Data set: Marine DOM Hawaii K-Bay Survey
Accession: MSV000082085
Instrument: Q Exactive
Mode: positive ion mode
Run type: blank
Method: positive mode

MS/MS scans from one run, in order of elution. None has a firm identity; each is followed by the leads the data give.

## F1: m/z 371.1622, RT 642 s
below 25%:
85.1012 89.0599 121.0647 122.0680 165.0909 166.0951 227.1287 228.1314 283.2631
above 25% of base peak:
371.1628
Not annotated.

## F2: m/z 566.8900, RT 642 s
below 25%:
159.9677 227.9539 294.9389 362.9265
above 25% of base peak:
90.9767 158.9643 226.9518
Likely inorganic or metal-containing ion. Estimated probability 0.80.

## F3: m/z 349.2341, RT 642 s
below 25%:
89.0599 90.0438 90.9765 91.9284 133.0858 151.0964 [C6H15O4+] 195.1228 217.1949 [C16H25+]
above 25% of base peak:
349.2347 [C19H34NaO4+ (precursor)]
Tentative composition C19H34NaO4+. Estimated probability 0.56.

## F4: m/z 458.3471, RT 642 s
below 25%:
85.1013 [C6H13+]
above 25% of base peak:
89.0598 121.0648 [C8H9O+] 133.0860 165.0911 [C10H13O2+] 209.1174 [C12H17O3+] 291.2314 315.1802 [C16H27O6+] 371.1830 441.3201 [C25H45O6+]
Tentatively CCCCCCCCCc1ccc(OCCOCCOCCOCCOCCO)cc1 or a related isomer (C25H44O6, [M+NH4]+). Class: Benzene and substituted derivatives. Estimated probability 0.51.
Structure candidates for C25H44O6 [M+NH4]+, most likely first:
  0.28 CCCCCCC(C)(C)c1ccc(OCCOCCOCCOCCOCCO)cc1
  0.14 CCCCCCCCCc1ccc(OCCOCCOCCOCCOCCO)cc1
  0.58 other

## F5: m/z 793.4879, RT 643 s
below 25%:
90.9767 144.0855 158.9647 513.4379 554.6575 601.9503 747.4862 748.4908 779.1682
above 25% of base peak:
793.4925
Precursor loses CH2O2 to 747.4862.

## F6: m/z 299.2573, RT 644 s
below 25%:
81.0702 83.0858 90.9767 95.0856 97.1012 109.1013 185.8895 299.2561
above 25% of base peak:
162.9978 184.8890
Composition C18H35O3+; not identified further. This scan alone may not settle the call. Much of the strong signal is not assigned to this ion.

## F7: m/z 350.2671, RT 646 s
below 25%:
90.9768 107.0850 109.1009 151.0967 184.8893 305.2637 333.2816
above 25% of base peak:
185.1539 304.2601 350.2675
Tentative composition C21H36NO3+.

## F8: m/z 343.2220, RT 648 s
below 25%:
80.9480 89.0597 95.0855 [C7H11+] 107.9669 132.0446 [C8H6NO+] 133.0859 140.0686 163.0752 [C10H11O2+] 303.1909 [C14H27N2O5+]
above 25% of base peak:
343.2221 [C17H31N2O5+ (precursor)]
Tentative composition C17H31N2O5+. Estimated probability 0.51.

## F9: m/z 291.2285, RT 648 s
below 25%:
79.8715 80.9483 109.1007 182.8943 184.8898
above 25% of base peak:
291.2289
Composition C17H32NaO2+; not identified further. This ion alone may not settle the call.

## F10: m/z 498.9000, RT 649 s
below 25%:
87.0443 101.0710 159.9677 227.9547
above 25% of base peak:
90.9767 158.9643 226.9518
Reads as salt cluster ion (C7H3O10F6Na6+). Estimated probability 0.96.

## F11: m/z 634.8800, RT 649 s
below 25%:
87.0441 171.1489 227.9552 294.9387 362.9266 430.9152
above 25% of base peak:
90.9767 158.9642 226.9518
Likely inorganic or metal-containing ion. Estimated probability 0.80.

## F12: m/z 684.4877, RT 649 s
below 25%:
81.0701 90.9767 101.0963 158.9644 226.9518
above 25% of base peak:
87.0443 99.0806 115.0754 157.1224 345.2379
Unknown.

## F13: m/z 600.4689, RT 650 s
below 25%:
85.1014 [C6H13+] 87.0442 [C4H7O2+] 90.9768 117.0911 [C6H13O2+] 177.1121 [C8H17O4+] 226.9519 257.2476 [C16H33O2+] 583.4385
above 25% of base peak:
89.0598 [C4H9O2+] 133.0860 [C6H13O3+]
C30H66NO10+; most likely C30H62O10 as [M+NH4]+. No structure assigned. Class: Organooxygen compounds. This scan alone may not settle the call. Estimated probability 0.91.
Structure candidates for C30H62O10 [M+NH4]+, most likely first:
  0.46 CCCCCCCCCCOCC(C)OCC(C)OCCOCCOCCOCCOCCOCCOCCO
  0.03 Polidocanol, CCCCCCCCCCCCOCCOCCOCCOCCOCCOCCOCCOCCOCCO
  0.51 other

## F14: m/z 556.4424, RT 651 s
below 25%:
85.1013 [C6H13+] 90.9767 158.9643 177.1121 [C8H17O4+] 216.9232 226.9518 539.4142 [C28H59O9+]
above 25% of base peak:
87.0442 [C4H7O2+] 89.0598 [C4H9O2+] 133.0859 [C6H13O3+]
Tentatively Octaethylene glycol monododecyl ether, CCCCCCCCCCCCOCCOCCOCCOCCOCCOCCOCCOCCO or a related isomer (C28H58O9, [M+NH4]+). Class: Organooxygen compounds. Estimated probability 0.56.
Structure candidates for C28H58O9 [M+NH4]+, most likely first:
  0.56 Octaethylene glycol monododecyl ether, CCCCCCCCCCCCOCCOCCOCCOCCOCCOCCOCCOCCO
  0.44 other

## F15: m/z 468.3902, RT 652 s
below 25%:
85.1013 [C6H13+] 90.0631 129.9876 177.1122 257.2476 [C16H33O2+] 283.1747 [C12H27O7+] 451.3629 [C24H51O7+] 452.3663
above 25% of base peak:
89.0598 133.0859
C24H54NO7+; most likely C24H50O7 as [M+NH4]+. No structure assigned. Class: Organooxygen compounds. Estimated probability 0.81.
Structure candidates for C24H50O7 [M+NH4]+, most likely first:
  0.38 Hexaethylene glycol monododecyl ether, CCCCCCCCCCCCOCCOCCOCCOCCOCCOCCO
  0.05 CCCCCCCCCCC(C)OCCOCCOCCOCCOCCOCCO (in silico)
  0.57 other

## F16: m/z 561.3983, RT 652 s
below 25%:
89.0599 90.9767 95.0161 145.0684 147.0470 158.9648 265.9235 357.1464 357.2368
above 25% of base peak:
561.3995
Composition C28H58NaO9+; not identified further. This ion alone may not settle the call.

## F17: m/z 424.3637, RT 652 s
below 25%:
85.1014 [C6H13+] 134.0894 151.0963 [C6H15O4+] 177.1123 365.1952 407.3372 [C22H47O6+] 408.3399
above 25% of base peak:
89.0598 133.0859 239.1490 [C10H23O6+]
Likely Laureth-5, CCCCCCCCCCCCOCCOCCOCCOCCOCCO or a close isomer (C22H46O6, [M+NH4]+). Class: Organooxygen compounds. Estimated probability 0.81.
Structure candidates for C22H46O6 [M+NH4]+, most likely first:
  0.81 Laureth-5, CCCCCCCCCCCCOCCOCCOCCOCCOCCO
  0.19 other

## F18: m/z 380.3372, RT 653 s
below 25%:
85.1013 [C6H13+] 90.0631 107.0704 [C4H11O3+] 151.0966 [C6H15O4+] 177.1122 363.3112 [C20H43O5+] 364.3141
above 25% of base peak:
89.0598 133.0859 195.1227 [C8H19O5+]
Likely 3,6,9,12-Tetraoxatetracosan-1-ol, CCCCCCCCCCCCOCCOCCOCCOCCO or a close isomer (C20H42O5, [M+NH4]+). Class: Organooxygen compounds. Estimated probability 0.81.
Structure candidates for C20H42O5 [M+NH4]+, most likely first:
  0.81 3,6,9,12-Tetraoxatetracosan-1-ol, CCCCCCCCCCCCOCCOCCOCCOCCO
  0.19 other

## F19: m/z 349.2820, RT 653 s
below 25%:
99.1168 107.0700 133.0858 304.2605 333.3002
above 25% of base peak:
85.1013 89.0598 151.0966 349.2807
Precursor loses CH3NO to 304.2605.

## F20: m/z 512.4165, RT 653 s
below 25%:
85.1012 [C6H13+] 90.9766 177.1124 [C8H17O4+] 256.2639 [C16H34NO+] 283.2625 327.2021 [C14H31O8+] 447.3453 495.3887 [C26H55O8+]
above 25% of base peak:
89.0598 [C4H9O2+] 133.0861 [C6H13O3+]
Tentatively Dodecylheptaglycol, CCCCCCCCCCCCOCCOCCOCCOCCOCCOCCOCCO or a related isomer (C26H54O8, [M+NH4]+). Class: Organooxygen compounds. Estimated probability 0.69.
Structure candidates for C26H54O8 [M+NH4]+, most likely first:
  0.69 Dodecylheptaglycol, CCCCCCCCCCCCOCCOCCOCCOCCOCCOCCOCCO
  0.31 other

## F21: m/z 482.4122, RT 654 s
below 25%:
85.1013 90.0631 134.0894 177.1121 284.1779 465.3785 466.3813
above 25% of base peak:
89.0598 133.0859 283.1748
Unassigned.

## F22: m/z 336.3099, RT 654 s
below 25%:
85.1013 [C6H13+] 90.0631 90.9768 107.0704 [C4H11O3+] 152.1000 319.2845 [C18H39O4+] 320.2874
above 25% of base peak:
89.0598 133.0860 151.0966 [C6H15O4+]
Likely Triethylene Glycol Monododecyl Ether, CCCCCCCCCCCCOCCOCCOCCO or a close isomer (C18H38O4, [M+NH4]+). Class: Organooxygen compounds. Estimated probability 0.72.
Structure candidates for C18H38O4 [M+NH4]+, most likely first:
  0.72 Triethylene Glycol Monododecyl Ether, CCCCCCCCCCCCOCCOCCOCCO
  0.06 2-[2-[2-(10-methylundecoxy)ethoxy]ethoxy]ethanol, CC(C)CCCCCCCCCOCCOCCOCCO
  0.05 2-[2-[2-(3-methylundecoxy)ethoxy]ethoxy]ethanol, CCCCCCCCC(C)CCOCCOCCOCCO
  0.04 2-[2-[2-(9-methylundecoxy)ethoxy]ethoxy]ethanol, CCC(C)CCCCCCCCOCCOCCOCCO
  0.03 2-[2-[2-(5-methylundecoxy)ethoxy]ethoxy]ethanol, CCCCCCC(C)CCCCOCCOCCOCCO
  0.10 other

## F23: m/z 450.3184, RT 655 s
below 25%:
89.0597 90.9764 95.0855 133.0856 164.9130 184.8895 358.3079 [C22H41NNaO+] 361.3286
above 25% of base peak:
360.3240 450.3195 [C24H45NNaO5+ (precursor)]
Tentative composition C24H45NNaO5+. Estimated probability 0.66.

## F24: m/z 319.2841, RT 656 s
below 25%:
82.9451 85.1012 [C6H13+] 90.0633 107.0702 [C4H11O3+] 133.0859 182.8955 252.8772
above 25% of base peak:
89.0598 151.0966 [C6H15O4+] 184.8890
Tentatively Triethylene Glycol Monododecyl Ether, CCCCCCCCCCCCOCCOCCOCCO or a related isomer (C18H38O4, [M+H]+). Class: Organooxygen compounds. Estimated probability 0.70.
Structure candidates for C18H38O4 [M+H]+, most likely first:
  0.70 Triethylene Glycol Monododecyl Ether, CCCCCCCCCCCCOCCOCCOCCO
  0.30 other

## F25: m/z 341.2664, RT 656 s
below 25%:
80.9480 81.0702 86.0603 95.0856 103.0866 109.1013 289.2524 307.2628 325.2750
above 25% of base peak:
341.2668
Tentative composition C20H37O4+. This scan alone may not settle the call.

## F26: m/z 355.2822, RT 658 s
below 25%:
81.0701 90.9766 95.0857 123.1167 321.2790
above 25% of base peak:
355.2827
Composition C19H40NaO4+; not identified further. This ion alone may not settle the call.

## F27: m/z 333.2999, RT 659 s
below 25%:
85.1015 [C6H13+] 90.0633 90.9769 107.0704 [C4H11O3+] 129.9876 133.0862 152.0999 197.9745
above 25% of base peak:
89.0598 151.0966 [C6H15O4+]
Tentatively 2-[2-(2-tridecoxyethoxy)ethoxy]ethanol, CCCCCCCCCCCCCOCCOCCOCCO or a related isomer (C19H40O4, [M+H]+). Class: Organooxygen compounds. Estimated probability 0.66.
Structure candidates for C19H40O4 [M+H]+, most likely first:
  0.66 2-[2-(2-tridecoxyethoxy)ethoxy]ethanol, CCCCCCCCCCCCCOCCOCCOCCO
  0.34 other

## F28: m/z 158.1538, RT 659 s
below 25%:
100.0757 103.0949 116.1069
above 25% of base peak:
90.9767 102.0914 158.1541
C9H20NO+; most likely C9H19NO as [M+H]+. No structure assigned.

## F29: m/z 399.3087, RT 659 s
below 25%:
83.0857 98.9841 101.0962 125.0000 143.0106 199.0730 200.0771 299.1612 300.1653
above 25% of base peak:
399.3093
Composition C21H44NaO5+; not identified further. This ion alone may not settle the call.

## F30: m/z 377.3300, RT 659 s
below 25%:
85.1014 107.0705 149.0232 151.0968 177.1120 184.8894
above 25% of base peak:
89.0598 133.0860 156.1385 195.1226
No annotation.

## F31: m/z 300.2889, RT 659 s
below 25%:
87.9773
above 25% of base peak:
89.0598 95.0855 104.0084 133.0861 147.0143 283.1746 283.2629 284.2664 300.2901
Composition C18H38NO2+; not identified further.

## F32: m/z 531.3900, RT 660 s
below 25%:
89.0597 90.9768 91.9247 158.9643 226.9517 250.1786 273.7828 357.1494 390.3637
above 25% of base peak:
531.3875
Tentative composition C27H56NaO8+. This ion alone may not settle the call.

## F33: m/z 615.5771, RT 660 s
below 25%:
87.0442 [C4H7O2+] 89.0598 90.0629 90.9768 121.1006 [C9H13+] 133.0855 177.1120 226.9516 281.2465
above 25% of base peak:
615.5801 [C38H76N2NaO2+ (precursor)]
Tentatively CCCCCCCCCCCCCCCCCC(=O)NCCNC(=O)CCCCCCCCCCCCCCCCC or a related isomer (C38H76N2O2, [M+Na]+). Class: Fatty Acyls. This ion alone may not settle the call. Estimated probability 0.68.

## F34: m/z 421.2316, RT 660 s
below 25%:
113.0962 [C7H13O+] 133.0860 [C6H13O3+] 146.9818 [C2H5NaO4P+] 195.1224 321.1431 [C12H27NaO6P+]
above 25% of base peak:
89.0598 [C4H9O2+] 109.1013 [C8H13+] 127.1118 [C8H15O+] 149.0235 421.2332 [C18H39NaO7P+ (precursor)]
Tentatively Tri(butoxyethyl)phosphate, CCCCOCCOP(=O)(OCCOCCCC)OCCOCCCC (C18H39O7P, [M+Na]+). Class: Organic phosphoric acids and derivatives. Estimated probability 0.64.
Structure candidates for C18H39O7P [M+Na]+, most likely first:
  0.64 Tri(butoxyethyl)phosphate, CCCCOCCOP(=O)(OCCOCCCC)OCCOCCCC
  0.36 other
